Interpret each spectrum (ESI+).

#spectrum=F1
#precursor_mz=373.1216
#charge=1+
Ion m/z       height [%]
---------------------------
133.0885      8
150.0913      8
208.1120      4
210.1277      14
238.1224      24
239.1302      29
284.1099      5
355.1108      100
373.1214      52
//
Tentatively CCc1ccc(C(O)COc2ccc(CC3SC(=O)NC3=O)cc2)nc1 or a related isomer (C19H20N2O4S, [M+H]+). Likely class: Phenol ethers. Retention time: 3.3 min.
Assigned peaks: m/z 150.0913 C9H12NO+ | m/z 210.1277 C15H16N+ | m/z 238.1224 C16H16NO+ | m/z 239.1302 C16H17NO+• | m/z 284.1099 C17H18NOS+ loss of C2H3NO3 | m/z 355.1108 C19H19N2O3S+ loss of H2O | m/z 373.1214 C19H21N2O4S+ (precursor)
Structure candidates for C19H20N2O4S [M+H]+, most likely first: CCc1ccc(C(O)COc2ccc(CC3SC(=O)NC3=O)cc2)nc1, p=31% | Hydroxypioglitazone, CC(O)c1ccc(CCOc2ccc(CC3SC(=O)NC3=O)cc2)nc1, p=29% | other, p=40%

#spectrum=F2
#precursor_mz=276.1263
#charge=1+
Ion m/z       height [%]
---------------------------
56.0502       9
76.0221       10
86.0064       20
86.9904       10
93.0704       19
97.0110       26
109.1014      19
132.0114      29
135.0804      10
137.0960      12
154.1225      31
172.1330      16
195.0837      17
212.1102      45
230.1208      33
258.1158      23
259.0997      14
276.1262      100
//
[M+H]+ of C12H21NO4S; best candidate, uncertain: 2-(7-carboxyheptyl)-1,3-thiazolidine-4-carboxylic acid, O=C(O)CCCCCCCC1NC(C(=O)O)CS1. Likely class: Carboxylic acids and derivatives. Retention time: 2.8 min.
Assigned peaks: m/z 56.0502 C3H6N+ | m/z 76.0221 C2H6NS+ | m/z 86.0064 C3H4NS+ | m/z 86.9904 C3H3OS+ | m/z 93.0704 C7H9+ | m/z 97.0110 C5H5S+ | m/z 109.1014 C8H13+ | m/z 132.0114 C4H6NO2S+ | m/z 135.0804 C9H11O+ | m/z 137.0960 C9H13O+ | m/z 154.1225 C9H16NO+ | m/z 172.1330 C9H18NO2+ | m/z 195.0837 C11H15OS+ loss of CH7NO3 | m/z 212.1102 C11H18NOS+ loss of CH2O2 + H2O | m/z 230.1208 C11H20NO2S+ loss of CH2O2 | m/z 258.1158 C12H20NO3S+ loss of H2O | m/z 259.0997 C12H19O4S+ loss of NH3 | m/z 276.1262 C12H22NO4S+ (precursor)
Structure candidates for C12H21NO4S [M+H]+, most likely first: 2-(7-carboxyheptyl)-1,3-thiazolidine-4-carboxylic acid, O=C(O)CCCCCCCC1NC(C(=O)O)CS1, p=68% | other, p=32%

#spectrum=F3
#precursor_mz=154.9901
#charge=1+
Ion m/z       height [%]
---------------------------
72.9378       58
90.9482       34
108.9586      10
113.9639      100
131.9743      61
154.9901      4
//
Reads as inorganic or metal-containing ion. Retention time: 2.9 min.

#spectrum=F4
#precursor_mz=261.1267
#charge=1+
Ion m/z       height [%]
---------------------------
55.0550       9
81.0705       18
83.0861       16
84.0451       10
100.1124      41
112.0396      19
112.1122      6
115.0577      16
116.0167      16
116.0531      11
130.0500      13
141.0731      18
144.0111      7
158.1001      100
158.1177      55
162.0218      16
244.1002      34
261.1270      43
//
Tentatively 2-[(2-pentyl-1,3-thiazolidine-4-carbonyl)amino]acetic acid, CCCCCC1NC(C(=O)NCC(=O)O)CS1 or a related isomer (C11H20N2O3S, [M+H]+). Likely class: Carboxylic acids and derivatives. Retention time: 3.2 min.
Assigned peaks: m/z 55.0550 C4H7+ | m/z 81.0705 C6H9+ | m/z 83.0861 C6H11+ | m/z 84.0451 C4H6NO+ | m/z 100.1124 C6H14N+ | m/z 112.0396 C5H6NO2+ | m/z 112.1122 C7H14N+ | m/z 115.0577 C6H11S+ | m/z 116.0167 C4H6NOS+ | m/z 116.0531 C5H10NS+ | m/z 130.0500 C5H8NO3+ | m/z 141.0731 C8H13S+ | m/z 144.0111 C5H6NO2S+ | m/z 158.1001 C8H16NS+ | m/z 158.1177 C8H16NO2+ | m/z 162.0218 C5H8NO3S+ loss of C6H13N | m/z 244.1002 C11H18NO3S+ loss of NH3 | m/z 261.1270 C11H21N2O3S+ (precursor)
Structure candidates for C11H20N2O3S [M+H]+, most likely first: 2-[(2-pentyl-1,3-thiazolidine-4-carbonyl)amino]acetic acid, CCCCCC1NC(C(=O)NCC(=O)O)CS1, p=66% | other, p=34%

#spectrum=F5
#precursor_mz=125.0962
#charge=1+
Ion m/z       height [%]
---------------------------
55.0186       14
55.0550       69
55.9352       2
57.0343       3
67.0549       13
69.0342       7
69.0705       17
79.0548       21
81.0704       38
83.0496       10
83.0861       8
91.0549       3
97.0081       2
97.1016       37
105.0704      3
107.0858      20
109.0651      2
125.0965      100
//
Likely formula C8H12O ([M+H]+, ion C8H13O+). Retention time: 3.3 min.
Assigned peaks: m/z 55.0186 C3H3O+ loss of C5H10 | m/z 55.0550 C4H7+ loss of C4H6O | m/z 67.0549 C5H7+ loss of C3H6O | m/z 69.0342 C4H5O+ loss of C4H8 | m/z 69.0705 C5H9+ loss of C3H4O | m/z 79.0548 C6H7+ loss of C2H6O | m/z 81.0704 C6H9+ loss of C2H4O | m/z 83.0496 C5H7O+ loss of C3H6 | m/z 83.0861 C6H11+ loss of C2H2O | m/z 91.0549 C7H7+ loss of CH6O | m/z 97.1016 C7H13+ loss of CO | m/z 107.0858 C8H11+ loss of H2O | m/z 125.0965 C8H13O+ (precursor)

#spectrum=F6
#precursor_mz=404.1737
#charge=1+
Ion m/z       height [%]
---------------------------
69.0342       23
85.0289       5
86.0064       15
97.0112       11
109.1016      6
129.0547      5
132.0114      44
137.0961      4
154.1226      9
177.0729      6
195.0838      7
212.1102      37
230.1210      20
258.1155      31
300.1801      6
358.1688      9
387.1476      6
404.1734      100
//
Mass differences fit NH3 to 387.1476, CH2O2 to 358.1688, C6H10O4 to 258.1155. Formula candidates: C18H30NO7S+ (85% of fragment height). Under C18H30NO7S+: peaks explained: 387.1476 C18H27O7S+, 358.1688 C17H28NO5S+, 300.1801 C15H26NO5+, 258.1155 C12H20NO3S+, 230.1210 C11H20NO2S+, 212.1102 C11H18NOS+, 195.0838 C11H15OS+, 177.0729 C11H13S+, 154.1226 C9H16NO+, 137.0961 C9H13O+, 132.0114 C4H6NO2S+, 129.0547 C6H9O3+, 109.1016 C8H13+, 97.0112 C5H5S+, 86.0064 C3H4NS+, 85.0289 C4H5O2+, 69.0342 C4H5O+. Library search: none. Retention time: 3.1 min.

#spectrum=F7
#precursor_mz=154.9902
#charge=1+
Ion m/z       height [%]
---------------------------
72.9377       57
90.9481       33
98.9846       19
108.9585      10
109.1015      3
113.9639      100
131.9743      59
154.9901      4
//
Reads as inorganic or metal-containing ion. Retention time: 3.3 min.

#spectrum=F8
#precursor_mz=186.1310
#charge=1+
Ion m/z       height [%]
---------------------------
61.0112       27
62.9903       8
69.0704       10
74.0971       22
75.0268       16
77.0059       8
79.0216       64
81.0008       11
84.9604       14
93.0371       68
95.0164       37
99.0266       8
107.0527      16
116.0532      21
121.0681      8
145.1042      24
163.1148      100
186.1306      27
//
Tentative composition C10H20NS+. May be an in-source fragment. Retention time: 3.9 min.

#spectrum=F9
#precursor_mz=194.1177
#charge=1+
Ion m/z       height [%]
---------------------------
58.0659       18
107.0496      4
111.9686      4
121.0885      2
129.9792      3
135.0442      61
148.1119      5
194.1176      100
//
[M]+ of C11H16NO2; best candidate, uncertain: (4-carboxyphenyl)methyl-trimethylazanium, C[N+](C)(C)Cc1ccc(C(=O)O)cc1. Retention time: 3.6 min.
Assigned peaks: m/z 58.0659 C3H8N+ | m/z 107.0496 C7H7O+ loss of C4H9NO | m/z 135.0442 C8H7O2+ loss of C3H9N | m/z 148.1119 C10H14N+ loss of CH2O2 | m/z 194.1176 C11H16NO2+ (precursor)
Structure candidates for C11H16NO2 [M]+, most likely first: (4-carboxyphenyl)methyl-trimethylazanium, C[N+](C)(C)Cc1ccc(C(=O)O)cc1, p=58% | (3-carboxyphenyl)methyl-trimethylazanium, C[N+](C)(C)Cc1cccc(C(=O)O)c1, p=6% | other, p=36%

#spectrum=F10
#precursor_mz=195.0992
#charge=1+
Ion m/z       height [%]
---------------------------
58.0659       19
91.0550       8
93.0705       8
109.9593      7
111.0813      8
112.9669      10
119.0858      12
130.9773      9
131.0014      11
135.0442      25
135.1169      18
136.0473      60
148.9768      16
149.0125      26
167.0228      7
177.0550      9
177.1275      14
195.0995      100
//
No formula scored well. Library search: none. Retention time: 3.2 min.

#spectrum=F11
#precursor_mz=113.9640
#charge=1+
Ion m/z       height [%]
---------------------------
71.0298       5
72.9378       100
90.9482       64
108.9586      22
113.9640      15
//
Likely iron adduct ion: FeC2H4NO+. Retention time: 3.5 min.

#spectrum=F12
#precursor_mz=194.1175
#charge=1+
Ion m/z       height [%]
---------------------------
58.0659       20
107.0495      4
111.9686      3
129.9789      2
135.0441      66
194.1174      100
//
[M]+ of C11H16NO2; best candidate, uncertain: (4-carboxyphenyl)methyl-trimethylazanium, C[N+](C)(C)Cc1ccc(C(=O)O)cc1. Retention time: 3.2 min.
Assigned peaks: m/z 58.0659 C3H8N+ | m/z 107.0495 C7H7O+ loss of C4H9NO | m/z 135.0441 C8H7O2+ loss of C3H9N | m/z 194.1174 C11H16NO2+ (precursor)
Structure candidates for C11H16NO2 [M]+, most likely first: (4-carboxyphenyl)methyl-trimethylazanium, C[N+](C)(C)Cc1ccc(C(=O)O)cc1, p=58% | (3-carboxyphenyl)methyl-trimethylazanium, C[N+](C)(C)Cc1cccc(C(=O)O)c1, p=6% | other, p=36%

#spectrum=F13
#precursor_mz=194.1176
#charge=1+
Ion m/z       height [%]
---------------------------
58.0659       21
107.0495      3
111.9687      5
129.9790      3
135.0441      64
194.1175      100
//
[M]+ of C11H16NO2; best candidate, uncertain: (4-carboxyphenyl)methyl-trimethylazanium, C[N+](C)(C)Cc1ccc(C(=O)O)cc1. Retention time: 3.9 min.
Assigned peaks: m/z 58.0659 C3H8N+ | m/z 107.0495 C7H7O+ loss of C4H9NO | m/z 135.0441 C8H7O2+ loss of C3H9N | m/z 194.1175 C11H16NO2+ (precursor)
Structure candidates for C11H16NO2 [M]+, most likely first: (4-carboxyphenyl)methyl-trimethylazanium, C[N+](C)(C)Cc1ccc(C(=O)O)cc1, p=58% | (3-carboxyphenyl)methyl-trimethylazanium, C[N+](C)(C)Cc1cccc(C(=O)O)c1, p=6% | other, p=36%

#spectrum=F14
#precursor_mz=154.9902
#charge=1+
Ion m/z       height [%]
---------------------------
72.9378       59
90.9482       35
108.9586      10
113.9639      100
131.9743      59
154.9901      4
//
Reads as inorganic or metal-containing ion. Retention time: 3.6 min.

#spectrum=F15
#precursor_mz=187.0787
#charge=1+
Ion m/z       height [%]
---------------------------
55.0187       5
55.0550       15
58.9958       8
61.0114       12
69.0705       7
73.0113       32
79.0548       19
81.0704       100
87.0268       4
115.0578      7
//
Tentative composition C9H15O2S+. Retention time: 2.9 min.
Assigned peaks: m/z 55.0187 C3H3O+ | m/z 55.0550 C4H7+ | m/z 58.9958 C2H3S+ | m/z 61.0114 C2H5S+ | m/z 69.0705 C5H9+ | m/z 73.0113 C3H5S+ | m/z 79.0548 C6H7+ | m/z 81.0704 C6H9+ | m/z 87.0268 C4H7S+ | m/z 115.0578 C6H11S+ loss of C3H4O2

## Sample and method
Species: Homo sapiens
Acquired on: Q Exactive
Clinical group: healthy
Method: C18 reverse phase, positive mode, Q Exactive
Extract: methanol-water (4:1)
Material: blood plasma
Dataset: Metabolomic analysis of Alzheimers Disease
Keywords: Alzheimer's, Plasma, CSF
MassIVE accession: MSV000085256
